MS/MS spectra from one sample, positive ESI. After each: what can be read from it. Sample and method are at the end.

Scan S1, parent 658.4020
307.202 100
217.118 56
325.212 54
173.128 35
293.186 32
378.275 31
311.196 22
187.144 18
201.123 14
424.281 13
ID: Small ions: 173.128 C8H17N2O2+. Candidate ion formulas, none certain: C31H56N5O10+ (score 0.18, explains 100%). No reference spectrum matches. RT = 344 s

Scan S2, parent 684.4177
217.118 100 C9H17N2O4+
173.128 34 C8H17N2O2+
201.123 24
316.187 19 C14H26N3O5+
417.235 15 C18H33N4O7+
231.134 11 C10H19N2O4+
187.144 9 C9H19N2O2+
450.297 9 C24H40N3O5+
351.228 8 C19H31N2O4+
218.122 8
ID: C33H58N5O10+; most likely C33H57N5O10 as [M+H]+. No structure assigned. RT = 347 s

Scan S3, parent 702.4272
351.228 100 C19H31N2O4+
217.118 69 C9H17N2O4+
369.238 53 C19H33N2O5+
173.128 30 C8H17N2O2+
268.191 24 C15H26NO3+
201.123 20
422.301 17 C23H40N3O4+
231.134 14 C10H19N2O4+
316.187 14 C14H26N3O5+
614.313 13 C28H46N4O11+•
ID: Tentative composition C33H60N5O11+. Another ion of the same compound would help confirm this. RT = 347 s

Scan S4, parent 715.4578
231.134 100 C10H19N2O4+
217.118 68 C9H17N2O4+
431.250 50 C19H35N4O7+
330.202 44 C15H28N3O5+
201.123 30
215.139 27 C10H19N2O3+
187.144 23 C9H19N2O2+
351.228 21
333.217 15 C19H29N2O3+
173.129 13 C8H17N2O2+
ID: C34H63N6O10+; most likely C34H59N5O10 as [M+NH4]+. No structure assigned. This scan alone may not settle the call. RT = 349 s

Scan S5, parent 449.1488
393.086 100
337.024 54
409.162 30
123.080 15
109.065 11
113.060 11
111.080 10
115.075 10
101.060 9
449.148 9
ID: Neutral losses: C4H8 to 393.086. Small ions: 123.080 C8H11O+, 115.075 C6H11O2+, 113.060 C6H9O2+, 111.080 C7H11O+, 109.065 C7H9O+, 101.060 C5H9O2+. Candidate ion formulas, none certain: C28H21N2O4+ (score 0.33, explains 81%). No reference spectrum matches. RT = 349 s

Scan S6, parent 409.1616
409.162 100 C22H26NaO6+ (precursor)
266.129 14 C16H19NaO2+•
115.075 5 C6H11O2+
113.060 5 C6H9O2+
123.081 4 C8H11O+
101.060 4 C5H9O2+
131.070 3 C6H11O3+
111.080 2 C7H11O+
109.065 2 C7H9O+
157.122 2 C9H17O2+
ID: Tentative composition C22H26NaO6+. Another ion of the same compound would help confirm this. RT = 357 s

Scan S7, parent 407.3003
157.122 100 C9H17O2+
115.075 71 C6H11O2+
117.091 18 C6H13O2+
113.060 14 C6H9O2+
101.060 13 C5H9O2+
123.080 12 C8H11O+
169.086 10 C9H13O3+
109.065 9 C7H9O+
131.070 9 C6H11O3+
111.080 6 C7H11O+
ID: Tentative composition C21H43O7+. RT = 357 s

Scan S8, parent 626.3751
217.118 100 C9H17N2O4+
293.186 40 C16H25N2O3+
173.129 22 C8H17N2O2+
201.124 15
316.186 14 C14H26N3O5+
364.260 13 C20H34N3O3+
311.196 10 C16H27N2O4+
271.165 9 C13H23N2O4+
279.170 8 C15H23N2O3+
210.149 8 C12H20NO2+
ID: C30H52N5O9+; most likely C30H51N5O9 as [M+H]+. No structure assigned. RT = 359 s

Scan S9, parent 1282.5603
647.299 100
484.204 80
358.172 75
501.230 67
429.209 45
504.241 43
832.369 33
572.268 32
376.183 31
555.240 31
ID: No confident formula. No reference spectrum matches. RT = 359 s

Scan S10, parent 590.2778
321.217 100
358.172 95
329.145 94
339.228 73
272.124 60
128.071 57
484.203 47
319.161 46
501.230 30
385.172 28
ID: Small ions: 128.071 C6H10NO2+. No confident formula. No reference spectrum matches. RT = 362 s

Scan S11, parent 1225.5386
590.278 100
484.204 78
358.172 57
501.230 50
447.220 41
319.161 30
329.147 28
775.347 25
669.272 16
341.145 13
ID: No confident formula. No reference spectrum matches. RT = 363 s

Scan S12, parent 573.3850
321.217 100 C18H29N2O3+
339.228 48 C18H31N2O4+
173.128 29 C8H17N2O2+
392.291 24 C22H38N3O3+ (C6H15NO5 lost)
201.123 16
322.221 10
256.191 8 C14H26NO3+
438.296 7 C23H40N3O5+ (C5H13NO3 lost)
238.180 6 C14H24NO2+
295.202 6 C16H27N2O3+
ID: C28H53N4O8+; most likely C28H52N4O8 as [M+H]+. No structure assigned. RT = 364 s

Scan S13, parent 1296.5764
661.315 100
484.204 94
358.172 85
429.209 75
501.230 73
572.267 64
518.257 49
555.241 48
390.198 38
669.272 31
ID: No confident formula. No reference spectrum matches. RT = 365 s

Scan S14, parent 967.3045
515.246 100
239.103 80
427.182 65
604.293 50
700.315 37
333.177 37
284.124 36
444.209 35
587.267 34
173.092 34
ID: Small ions: 173.092 C7H13N2O3+. No confident formula. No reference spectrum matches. RT = 365 s

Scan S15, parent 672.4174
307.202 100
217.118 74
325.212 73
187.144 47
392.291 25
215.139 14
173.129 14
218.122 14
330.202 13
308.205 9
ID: Small ions: 173.129 C8H17N2O2+. No confident formula. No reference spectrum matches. RT = 366 s

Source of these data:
Organism or sample type: Streptomyces sp.
MS platform: Q Exactive
Study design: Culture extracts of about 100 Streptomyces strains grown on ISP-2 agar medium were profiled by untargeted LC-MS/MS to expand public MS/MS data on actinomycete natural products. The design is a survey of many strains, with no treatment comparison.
Medium: ISP-2 agar
Material: culture extract
Extract: methanol
Time: 14 days
Method: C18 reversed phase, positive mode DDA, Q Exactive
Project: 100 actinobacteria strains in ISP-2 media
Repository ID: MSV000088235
